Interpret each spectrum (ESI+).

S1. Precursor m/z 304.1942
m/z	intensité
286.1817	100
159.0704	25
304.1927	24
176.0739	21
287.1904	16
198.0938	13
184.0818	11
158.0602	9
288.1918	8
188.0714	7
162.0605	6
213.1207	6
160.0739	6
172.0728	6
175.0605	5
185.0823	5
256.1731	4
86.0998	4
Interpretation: Ion formula probably C18H26NO3+. Estimated probability 0.61. Eluted at 3.9 min.
Assigned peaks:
  158.0602 C10H8NO+
  188.0714 C11H10NO2+
  286.1817 C18H24NO2+
  304.1927 precursor

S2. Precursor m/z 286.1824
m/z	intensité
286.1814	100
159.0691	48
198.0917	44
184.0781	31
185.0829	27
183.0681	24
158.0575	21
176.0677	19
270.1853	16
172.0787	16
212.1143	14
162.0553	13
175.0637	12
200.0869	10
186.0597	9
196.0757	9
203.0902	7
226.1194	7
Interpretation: C18H24NO2+; most likely C18H23NO2 as [M+H]+. No structure assigned. Eluted at 4.0 min.

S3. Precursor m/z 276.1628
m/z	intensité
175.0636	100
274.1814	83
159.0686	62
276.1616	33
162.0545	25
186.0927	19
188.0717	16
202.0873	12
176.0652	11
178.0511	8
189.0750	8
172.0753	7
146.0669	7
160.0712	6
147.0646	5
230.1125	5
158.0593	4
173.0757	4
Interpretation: Ion formula probably C16H22NO3+. A better scan would help confirm this. Estimated probability 0.75. Eluted at 4.2 min.
Assigned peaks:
  158.0593 C10H8NO+
  162.0545 C9H8NO2+
  172.0753 C11H10NO+
  178.0511 C9H8NO3+
  186.0927 C12H12NO+
  188.0717 C11H10NO2+
  202.0873 C12H12NO2+
  276.1616 precursor
Chance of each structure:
  0.10 2-heptyl-1,3-dihydroxyquinolin-4-one, CCCCCCCc1c(O)c(=O)c2ccccc2n1O as [M+H]+
  0.08 1-hydroxy-2-(7-hydroxyheptyl)quinolin-1-ium-4-ol, OCCCCCCCc1cc(O)c2ccccc2[n+]1O as [M+H]+
  0.08 3-hydroxy-2-(7-hydroxyheptyl)-1H-quinolin-4-one, OCCCCCCCc1nc2ccccc2c(O)c1O as [M+H]+ (in silico)
  0.74 something else

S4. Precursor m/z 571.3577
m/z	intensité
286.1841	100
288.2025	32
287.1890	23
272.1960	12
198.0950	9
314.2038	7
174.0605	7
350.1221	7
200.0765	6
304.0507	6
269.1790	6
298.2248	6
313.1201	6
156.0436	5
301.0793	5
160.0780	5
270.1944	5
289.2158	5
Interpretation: Ion formula probably C36H47N2O4+. Another ion of the same compound would help confirm this. Much of the strong signal is not assigned to this ion. Eluted at 4.3 min.

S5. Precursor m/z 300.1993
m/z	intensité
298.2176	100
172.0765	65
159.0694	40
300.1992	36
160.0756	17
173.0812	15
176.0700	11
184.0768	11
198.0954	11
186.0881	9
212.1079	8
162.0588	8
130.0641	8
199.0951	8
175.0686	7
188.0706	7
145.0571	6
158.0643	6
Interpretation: C19H26NO2+; most likely C19H25NO2 as [M+H]+. No structure assigned. Likely class: Quinolines and derivatives. A better scan would help confirm this. Estimated probability 0.80. Eluted at 4.5 min.
Assigned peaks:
  130.0641 C9H8N+
  172.0765 C11H10NO+
  176.0700 C10H10NO2+
  184.0768 C12H10NO+
  188.0706 C11H10NO2+
  212.1079 C14H14NO+
  300.1992 precursor
Chance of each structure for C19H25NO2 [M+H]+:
  0.10 1-hydroxy-3-methyl-2-[(E)-non-2-enyl]quinolin-4-one, CCCCCCC=CCc1c(C)c(=O)c2ccccc2n1O
  0.08 CCCCCCCCC=Cc1cc(=O)c2ccccc2n1O (in silico)
  0.82 something else

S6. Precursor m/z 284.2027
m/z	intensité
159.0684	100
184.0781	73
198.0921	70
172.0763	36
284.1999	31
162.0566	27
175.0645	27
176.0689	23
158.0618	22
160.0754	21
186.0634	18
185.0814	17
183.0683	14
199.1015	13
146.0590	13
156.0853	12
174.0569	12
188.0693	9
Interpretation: C19H26NO+; most likely C19H25NO as [M+H]+. No structure assigned. Estimated probability 0.73. Eluted at 4.5 min.
Assigned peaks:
  146.0590 C9H8NO+
  158.0618 C10H8NO+
  160.0754 C10H10NO+
  172.0763 C11H10NO+
  198.0921 C13H12NO+
  284.1999 precursor

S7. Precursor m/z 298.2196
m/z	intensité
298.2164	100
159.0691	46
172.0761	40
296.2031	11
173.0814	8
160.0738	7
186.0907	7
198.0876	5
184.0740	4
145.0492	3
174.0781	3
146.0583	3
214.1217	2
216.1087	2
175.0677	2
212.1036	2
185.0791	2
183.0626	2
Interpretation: Tentatively CCCCCCCCC=CCc1cc(=O)c2ccccc2[nH]1 or a related isomer (C20H27NO, [M+H]+). Likely class: Quinolines and derivatives. Estimated probability 0.51. Eluted at 4.5 min.
Assigned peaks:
  146.0583 C9H8NO+
  172.0761 C11H10NO+
  184.0740 C12H10NO+
  186.0907 C12H12NO+
  214.1217 C14H16NO+
  298.2164 precursor
Chance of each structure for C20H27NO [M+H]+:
  0.51 CCCCCCCCC=CCc1cc(=O)c2ccccc2[nH]1
  0.06 2-[(E)-dec-1-enyl]-1-methylquinolin-4-one, CCCCCCCCC=Cc1cc(=O)c2ccccc2n1C
  0.04 2-octyl-1-prop-1-enylquinolin-4-one, CC=Cn1c(CCCCCCCC)cc(=O)c2ccccc21
  0.39 something else

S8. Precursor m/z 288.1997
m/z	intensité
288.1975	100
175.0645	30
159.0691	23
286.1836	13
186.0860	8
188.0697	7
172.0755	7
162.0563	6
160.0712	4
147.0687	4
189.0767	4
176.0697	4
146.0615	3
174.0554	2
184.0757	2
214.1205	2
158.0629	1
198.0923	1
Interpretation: Ion formula probably C18H26NO2+. A better scan would help confirm this. Estimated probability 0.71. Eluted at 4.6 min.
Assigned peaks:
  146.0615 C9H8NO+
  162.0563 C9H8NO2+
  172.0755 C11H10NO+
  174.0554 C10H8NO2+
  188.0697 C11H10NO2+
  214.1205 C14H16NO+
  288.1975 precursor

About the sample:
Species: Pseudomonas aeruginosa
Acquired on: microTOF LC
Sample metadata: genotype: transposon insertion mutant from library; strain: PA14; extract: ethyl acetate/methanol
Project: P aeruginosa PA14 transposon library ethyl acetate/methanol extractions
Tags: proteomics
MassIVE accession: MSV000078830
